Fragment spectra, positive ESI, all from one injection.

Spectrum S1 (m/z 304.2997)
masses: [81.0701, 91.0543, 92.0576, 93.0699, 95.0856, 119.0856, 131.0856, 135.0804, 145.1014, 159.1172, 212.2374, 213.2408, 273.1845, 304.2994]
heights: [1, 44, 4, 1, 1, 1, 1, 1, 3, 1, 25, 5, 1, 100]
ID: Likely Benzododecinium, CCCCCCCCCCCC[N+](C)(C)Cc1ccccc1 or a close isomer (C21H38N, [M]+). Class: Benzene and substituted derivatives. (p = 0.78). Elutes at 5.2 min.
Peak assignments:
- 91.0543 C7H7+
- 145.1014 C11H13+ loss of C10H25N
- 212.2374 C14H30N+ loss of C7H8
- 304.2994 C21H38N+ (precursor)
Chance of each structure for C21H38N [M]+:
- Benzododecinium, CCCCCCCCCCCC[N+](C)(C)Cc1ccccc1 (0.78)
- not listed (0.22)

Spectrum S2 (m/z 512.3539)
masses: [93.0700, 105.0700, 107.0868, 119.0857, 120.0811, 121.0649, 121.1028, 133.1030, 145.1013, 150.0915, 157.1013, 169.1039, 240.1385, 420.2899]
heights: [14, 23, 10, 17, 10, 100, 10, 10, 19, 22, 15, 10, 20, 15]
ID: Low-mass fragments fit 157.1013 C12H13+, 145.1013 C11H13+, 120.0811 C8H10N+, 119.0857 C9H11+, 105.0700 C8H9+, 93.0700 C7H9+. Elutes at 5.0 min.

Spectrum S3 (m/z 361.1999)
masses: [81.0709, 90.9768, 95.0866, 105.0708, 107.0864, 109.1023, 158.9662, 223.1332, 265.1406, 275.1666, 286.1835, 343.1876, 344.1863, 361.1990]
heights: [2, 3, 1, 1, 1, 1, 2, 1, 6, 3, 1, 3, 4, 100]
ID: Ion formula probably C19H30NaO5+. Another ion of the same compound would help confirm this. (p = 0.80). Elutes at 4.9 min.
Peak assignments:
- 81.0709 C6H9+
- 95.0866 C7H11+
- 105.0708 C8H9+
- 107.0864 C8H11+
- 223.1332 C13H19O3+ loss of C6H11NaO2
- 265.1406 C13H22NaO4+ loss of C6H8O
- 343.1876 C19H28NaO4+ loss of H2O
- 361.1990 C19H30NaO5+ (precursor)

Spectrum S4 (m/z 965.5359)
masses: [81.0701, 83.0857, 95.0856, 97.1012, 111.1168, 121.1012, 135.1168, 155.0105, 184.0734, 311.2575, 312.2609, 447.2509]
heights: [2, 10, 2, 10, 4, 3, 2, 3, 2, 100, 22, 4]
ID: Ion formula probably C44H87O18P2+. (p = 0.69). Elutes at 5.1 min.
Peak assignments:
- 83.0857 C6H11+
- 97.1012 C7H13+
- 111.1168 C8H15+
- 311.2575 C19H35O3+

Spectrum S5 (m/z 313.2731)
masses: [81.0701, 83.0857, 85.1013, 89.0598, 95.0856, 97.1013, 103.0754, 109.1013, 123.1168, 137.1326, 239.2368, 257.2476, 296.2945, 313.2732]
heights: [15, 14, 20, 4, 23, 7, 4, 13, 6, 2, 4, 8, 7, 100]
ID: Likely the lipid MG 16:0 (C19H38O4, [M+H-H2O]+). (p = 0.76). Elutes at 5.1 min.
Peak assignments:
- 81.0701 C6H9+
- 83.0857 C6H11+
- 85.1013 C6H13+
- 95.0856 C7H11+
- 97.1013 C7H13+
- 103.0754 C5H11O2+
- 109.1013 C8H13+
- 123.1168 C9H15+ loss of C10H22O3
- 137.1326 C10H17+ loss of C9H20O3
- 239.2368 C16H31O+ loss of C3H6O2
- 257.2476 C16H33O2+ loss of C3H4O
- 313.2732 C19H37O3+ (precursor)

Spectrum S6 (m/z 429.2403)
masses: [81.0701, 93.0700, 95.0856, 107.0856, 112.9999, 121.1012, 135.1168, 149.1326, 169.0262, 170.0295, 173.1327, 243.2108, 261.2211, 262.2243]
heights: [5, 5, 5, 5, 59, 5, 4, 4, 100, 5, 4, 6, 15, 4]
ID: Formula candidates: C22H38O6P+ (score 0.73, explains 93%). The first would be C22H37O6P as [M+H]+. Assuming C22H38O6P+: fragment formulas: 261.2211 C18H29O+, 243.2108 C18H27+, 169.0262 C4H10O5P+, 149.1326 C11H17+, 135.1168 C10H15+, 112.9999 CH6O4P+, 107.0856 C8H11+, 95.0856 C7H11+, 93.0700 C7H9+, 81.0701 C6H9+. Elutes at 5.1 min.

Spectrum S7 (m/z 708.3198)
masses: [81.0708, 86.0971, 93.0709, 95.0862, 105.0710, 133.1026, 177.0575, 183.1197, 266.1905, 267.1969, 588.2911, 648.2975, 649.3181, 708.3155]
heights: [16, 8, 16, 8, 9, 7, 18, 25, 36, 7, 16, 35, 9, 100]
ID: Losses from the precursor: C2H4O2 to 648.2975. Low-mass fragments fit 95.0862 C7H11+, 93.0709 C7H9+, 86.0971 C5H12N+, 81.0708 C6H9+. Elutes at 5.0 min.

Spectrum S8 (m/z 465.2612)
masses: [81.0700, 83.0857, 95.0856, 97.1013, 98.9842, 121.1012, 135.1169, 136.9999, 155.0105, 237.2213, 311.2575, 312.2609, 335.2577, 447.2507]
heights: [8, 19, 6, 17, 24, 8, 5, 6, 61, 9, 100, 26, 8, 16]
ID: Ion formula probably C22H42O8P+. Class: Glycerophospholipids. (p = 0.81). Elutes at 5.1 min.
Peak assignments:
- 81.0700 C6H9+
- 83.0857 C6H11+
- 95.0856 C7H11+
- 97.1013 C7H13+
- 98.9842 H4O4P+
- 135.1169 C10H15+
- 136.9999 C3H6O4P+
- 155.0105 C3H8O5P+
- 237.2213 C16H29O+
- 311.2575 C19H35O3+ loss of C3H7O5P
- 335.2577 C21H35O3+ loss of CH7O5P
- 447.2507 C22H40O7P+ loss of H2O

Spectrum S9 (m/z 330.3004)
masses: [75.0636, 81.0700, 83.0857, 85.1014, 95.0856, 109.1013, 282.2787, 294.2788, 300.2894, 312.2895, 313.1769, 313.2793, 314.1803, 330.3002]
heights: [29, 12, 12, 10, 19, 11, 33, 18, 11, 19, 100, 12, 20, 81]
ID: The ion is C19H40NO3+. Elutes at 5.1 min.

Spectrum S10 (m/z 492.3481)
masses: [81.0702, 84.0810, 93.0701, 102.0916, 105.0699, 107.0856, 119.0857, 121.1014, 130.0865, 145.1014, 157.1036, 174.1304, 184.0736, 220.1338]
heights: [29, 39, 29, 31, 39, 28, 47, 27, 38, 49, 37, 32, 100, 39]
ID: Low-mass fragments fit 145.1014 C11H13+, 119.0857 C9H11+, 107.0856 C8H11+, 105.0699 C8H9+, 102.0916 C5H12NO+, 93.0701 C7H9+, 84.0810 C5H10N+, 81.0702 C6H9+. Possible markers: 84.0810 (lysine or pipecolate immonium). Elutes at 4.9 min.

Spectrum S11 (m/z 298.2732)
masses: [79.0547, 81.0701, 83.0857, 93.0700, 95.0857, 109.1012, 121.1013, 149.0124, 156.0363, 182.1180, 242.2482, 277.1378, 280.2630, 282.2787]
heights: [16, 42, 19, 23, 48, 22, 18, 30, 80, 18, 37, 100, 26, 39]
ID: The ion is C18H36NO2+. (p = 0.99). Elutes at 5.0 min.
Peak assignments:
- 79.0547 C6H7+
- 81.0701 C6H9+
- 83.0857 C6H11+
- 93.0700 C7H9+
- 95.0857 C7H11+
- 109.1012 C8H13+ loss of C10H23NO2
- 242.2482 C15H32NO+ loss of C3H4O
- 280.2630 C18H34NO+ loss of H2O

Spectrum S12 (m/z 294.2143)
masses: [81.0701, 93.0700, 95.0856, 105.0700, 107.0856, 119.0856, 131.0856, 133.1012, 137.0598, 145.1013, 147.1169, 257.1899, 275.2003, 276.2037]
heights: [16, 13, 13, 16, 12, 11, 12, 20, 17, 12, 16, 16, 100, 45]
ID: The ion is C18H29O3+. The selected precursor is its M+1 isotope peak. (p = 0.91). Elutes at 5.0 min.

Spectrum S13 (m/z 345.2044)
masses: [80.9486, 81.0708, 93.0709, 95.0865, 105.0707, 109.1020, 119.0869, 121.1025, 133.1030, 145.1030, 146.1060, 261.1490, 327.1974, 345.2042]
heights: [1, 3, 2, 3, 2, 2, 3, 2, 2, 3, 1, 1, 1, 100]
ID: C19H30NaO4+; most likely C19H30O4 as [M+Na]+. No structure assigned. Elutes at 4.9 min.

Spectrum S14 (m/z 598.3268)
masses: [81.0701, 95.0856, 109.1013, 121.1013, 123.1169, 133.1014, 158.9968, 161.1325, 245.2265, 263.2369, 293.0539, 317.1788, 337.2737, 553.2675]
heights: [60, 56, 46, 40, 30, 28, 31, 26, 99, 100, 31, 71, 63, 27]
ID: Tentatively the lipid SQMG 18:2 (C27H48O11S, [M+NH4]+). (p = 0.55). Elutes at 5.0 min.
Peak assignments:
- 81.0701 C6H9+
- 95.0856 C7H11+
- 109.1013 C8H13+
- 123.1169 C9H15+
- 133.1014 C10H13+
- 158.9968 C2H7O6S+
- 161.1325 C12H17+
- 245.2265 C18H29+
- 263.2369 C18H31O+
- 293.0539 C7H17O10S+
- 317.1788 C16H29O4S+
- 337.2737 C21H37O3+
- 553.2675 C25H45O11S+ loss of C2H7N

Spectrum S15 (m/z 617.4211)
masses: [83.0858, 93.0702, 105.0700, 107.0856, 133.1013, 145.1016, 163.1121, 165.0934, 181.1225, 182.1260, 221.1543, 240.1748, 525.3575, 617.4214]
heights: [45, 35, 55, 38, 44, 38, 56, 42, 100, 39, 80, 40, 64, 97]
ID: C40H57O5+; most likely C40H56O5 as [M+H]+. No structure assigned. (p = 0.79). Elutes at 5.0 min.
Peak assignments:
- 83.0858 C6H11+
- 93.0702 C7H9+
- 105.0700 C8H9+
- 107.0856 C8H11+
- 133.1013 C10H13+
- 145.1016 C11H13+
- 163.1121 C11H15O+
- 181.1225 C11H17O2+
- 221.1543 C14H21O2+
- 525.3575 C33H49O5+ loss of C7H8
- 617.4214 C40H57O5+ (precursor)

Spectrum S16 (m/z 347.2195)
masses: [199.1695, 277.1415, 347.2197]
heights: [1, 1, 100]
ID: Ion formula probably C19H32NaO4+. This scan alone may not settle the call. (p = 0.78). Elutes at 5.0 min.
Peak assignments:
- 199.1695 C12H23O2+ loss of C7H9NaO2
- 277.1415 C14H22NaO4+ loss of C5H10
- 347.2197 C19H32NaO4+ (precursor)
Chance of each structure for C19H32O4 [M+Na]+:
- Napapuin B, C=C1CCCC(C)(C)C1CCC1(C)CCC(C(C)C(=O)O)OO1 (0.10)
- not listed (0.90)

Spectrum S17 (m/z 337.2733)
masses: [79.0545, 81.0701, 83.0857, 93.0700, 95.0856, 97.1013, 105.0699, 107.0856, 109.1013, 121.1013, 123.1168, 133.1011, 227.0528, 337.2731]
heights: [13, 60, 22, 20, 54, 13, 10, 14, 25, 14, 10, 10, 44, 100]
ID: Ion formula probably C21H37O3+. This scan alone may not settle the call. (p = 0.82). Elutes at 4.9 min.
Peak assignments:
- 79.0545 C6H7+
- 81.0701 C6H9+
- 83.0857 C6H11+
- 93.0700 C7H9+
- 95.0856 C7H11+
- 97.1013 C7H13+
- 105.0699 C8H9+
- 107.0856 C8H11+
- 109.1013 C8H13+
- 123.1168 C9H15+
- 133.1011 C10H13+
- 337.2731 C21H37O3+ (precursor)

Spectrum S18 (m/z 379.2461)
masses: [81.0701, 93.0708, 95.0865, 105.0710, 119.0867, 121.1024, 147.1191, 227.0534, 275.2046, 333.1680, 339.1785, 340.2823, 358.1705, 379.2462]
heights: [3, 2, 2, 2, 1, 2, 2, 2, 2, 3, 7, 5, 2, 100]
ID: Ion formula probably C20H36NaO5+. Elutes at 4.9 min.

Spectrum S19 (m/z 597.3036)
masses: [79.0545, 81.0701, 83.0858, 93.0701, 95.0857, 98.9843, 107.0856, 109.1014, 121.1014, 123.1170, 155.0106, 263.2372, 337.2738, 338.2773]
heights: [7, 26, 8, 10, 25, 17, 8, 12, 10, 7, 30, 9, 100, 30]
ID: Tentatively the lipid LPI 18:2 (C27H49O12P, [M+H]+). (p = 0.64). Elutes at 4.9 min.
Peak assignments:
- 79.0545 C6H7+
- 81.0701 C6H9+
- 83.0858 C6H11+
- 93.0701 C7H9+
- 95.0857 C7H11+
- 98.9843 H4O4P+
- 107.0856 C8H11+
- 109.1014 C8H13+
- 123.1170 C9H15+
- 155.0106 C3H8O5P+
- 263.2372 C18H31O+
- 337.2738 C21H37O3+

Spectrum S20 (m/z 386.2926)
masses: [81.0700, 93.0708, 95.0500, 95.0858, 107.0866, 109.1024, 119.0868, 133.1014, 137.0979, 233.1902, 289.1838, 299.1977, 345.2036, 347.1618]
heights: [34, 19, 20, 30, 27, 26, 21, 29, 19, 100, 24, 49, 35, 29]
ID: Ion formula probably C21H40NO5+. This scan alone may not settle the call. Elutes at 5.0 min.

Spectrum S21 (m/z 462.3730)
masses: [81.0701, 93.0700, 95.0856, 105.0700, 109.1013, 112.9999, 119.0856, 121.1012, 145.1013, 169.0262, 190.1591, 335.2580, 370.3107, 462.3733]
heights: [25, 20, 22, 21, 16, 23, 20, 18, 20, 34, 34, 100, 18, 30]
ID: Low-mass fragments fit 145.1013 C11H13+, 119.0856 C9H11+, 109.1013 C8H13+, 105.0700 C8H9+, 95.0856 C7H11+, 93.0700 C7H9+, 81.0701 C6H9+. Elutes at 5.2 min.

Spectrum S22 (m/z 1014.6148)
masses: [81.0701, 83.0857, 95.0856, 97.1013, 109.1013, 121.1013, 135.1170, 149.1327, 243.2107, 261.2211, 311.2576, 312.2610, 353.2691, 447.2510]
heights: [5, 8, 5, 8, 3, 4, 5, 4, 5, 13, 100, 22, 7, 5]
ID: Low-mass fragments fit 97.1013 C7H13+, 83.0857 C6H11+, 81.0701 C6H9+. Elutes at 5.1 min.

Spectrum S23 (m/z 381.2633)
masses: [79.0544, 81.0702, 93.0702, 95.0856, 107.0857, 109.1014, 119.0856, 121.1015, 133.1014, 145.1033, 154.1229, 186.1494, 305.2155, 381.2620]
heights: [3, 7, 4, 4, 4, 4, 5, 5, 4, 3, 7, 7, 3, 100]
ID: Ion formula probably C20H38NaO5+. Another ion of the same compound would help confirm this. Elutes at 5.0 min.

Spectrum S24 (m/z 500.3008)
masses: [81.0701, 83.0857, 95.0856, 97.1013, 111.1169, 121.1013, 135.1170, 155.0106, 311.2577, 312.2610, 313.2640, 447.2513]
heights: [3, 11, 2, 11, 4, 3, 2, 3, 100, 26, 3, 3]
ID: C22H47NO9P+; most likely C22H43O9P as [M+NH4]+. No structure assigned. Class: Glycerophospholipids. (p = 0.89). Elutes at 5.1 min.
Peak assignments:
- 83.0857 C6H11+
- 97.1013 C7H13+
- 111.1169 C8H15+
- 311.2577 C19H35O3+ loss of C3H12NO6P

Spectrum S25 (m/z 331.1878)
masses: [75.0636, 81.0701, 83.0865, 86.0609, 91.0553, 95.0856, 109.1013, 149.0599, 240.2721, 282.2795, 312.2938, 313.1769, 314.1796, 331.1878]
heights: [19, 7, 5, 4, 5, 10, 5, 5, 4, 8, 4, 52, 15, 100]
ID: Ion formula probably C18H28NaO4+. This scan alone may not settle the call. (p = 0.81). Elutes at 5.1 min.
Peak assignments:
- 81.0701 C6H9+
- 83.0865 C6H11+
- 91.0553 C7H7+
- 95.0856 C7H11+
- 109.1013 C8H13+
- 149.0599 C9H9O2+ loss of C9H19NaO2
- 313.1769 C18H26NaO3+ loss of H2O
- 331.1878 C18H28NaO4+ (precursor)

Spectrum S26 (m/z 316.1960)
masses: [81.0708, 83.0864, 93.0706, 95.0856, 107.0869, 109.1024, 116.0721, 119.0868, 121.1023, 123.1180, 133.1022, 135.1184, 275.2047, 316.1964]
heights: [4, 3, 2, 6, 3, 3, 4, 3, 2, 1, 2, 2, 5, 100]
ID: Low-mass fragments fit 95.0856 C7H11+, 93.0706 C7H9+, 83.0864 C6H11+, 81.0708 C6H9+. Elutes at 5.2 min.

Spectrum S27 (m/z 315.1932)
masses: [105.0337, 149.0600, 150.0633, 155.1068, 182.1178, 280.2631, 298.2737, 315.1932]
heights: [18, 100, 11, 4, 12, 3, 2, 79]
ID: Tentatively 2-nonoxyethyl benzoate, CCCCCCCCCOCCOC(=O)c1ccccc1 (C18H28O3, [M+Na]+). (p = 0.68). Elutes at 5.0 min.
Peak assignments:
- 105.0337 C7H5O+
- 149.0600 C9H9O2+ loss of C9H19NaO
- 155.1068 C9H15O2+ loss of C9H13NaO
- 315.1932 C18H28NaO3+ (precursor)
Chance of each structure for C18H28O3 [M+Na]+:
- 2-nonoxyethyl benzoate, CCCCCCCCCOCCOC(=O)c1ccccc1 (0.68)
- not listed (0.32)

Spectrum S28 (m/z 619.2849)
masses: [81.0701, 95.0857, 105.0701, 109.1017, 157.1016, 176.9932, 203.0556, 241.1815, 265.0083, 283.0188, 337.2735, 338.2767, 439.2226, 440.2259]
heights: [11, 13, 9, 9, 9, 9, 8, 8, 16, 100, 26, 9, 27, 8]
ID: Likely the lipid LPI 18:2 (C27H49O12P, [M+Na]+). (p = 0.88). Elutes at 4.9 min.
Peak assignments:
- 81.0701 C6H9+
- 95.0857 C7H11+
- 105.0701 C8H9+
- 109.1017 C8H13+
- 157.1016 C12H13+
- 176.9932 C3H7NaO5P+
- 203.0556 C8H11O6+
- 241.1815 C14H25O3+
- 265.0083 C6H11NaO8P+
- 283.0188 C6H13NaO9P+
- 439.2226 C21H37NaO6P+ loss of C6H12O6

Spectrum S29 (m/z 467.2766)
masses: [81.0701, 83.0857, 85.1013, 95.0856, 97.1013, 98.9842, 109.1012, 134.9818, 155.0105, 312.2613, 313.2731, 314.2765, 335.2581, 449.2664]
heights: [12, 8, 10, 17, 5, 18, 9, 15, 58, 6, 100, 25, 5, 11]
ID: Ion formula probably C22H44O8P+. Class: Glycerophospholipids. (p = 0.86). Elutes at 5.1 min.
Peak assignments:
- 81.0701 C6H9+
- 83.0857 C6H11+
- 85.1013 C6H13+
- 95.0856 C7H11+
- 97.1013 C7H13+
- 98.9842 H4O4P+
- 109.1012 C8H13+
- 155.0105 C3H8O5P+
- 313.2731 C19H37O3+ loss of C3H7O5P
- 335.2581 C21H35O3+ loss of CH9O5P
- 449.2664 C22H42O7P+ loss of H2O

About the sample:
Organism: Zea mays
MS platform: Q-Exactive
Preparation in this study: Plant tissue dissected and extracted with methanol; untargeted LC-MS/MS on a Q-Exactive.
Sample: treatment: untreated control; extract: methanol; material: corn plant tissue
Study: Corn-Bacillus Interaction V
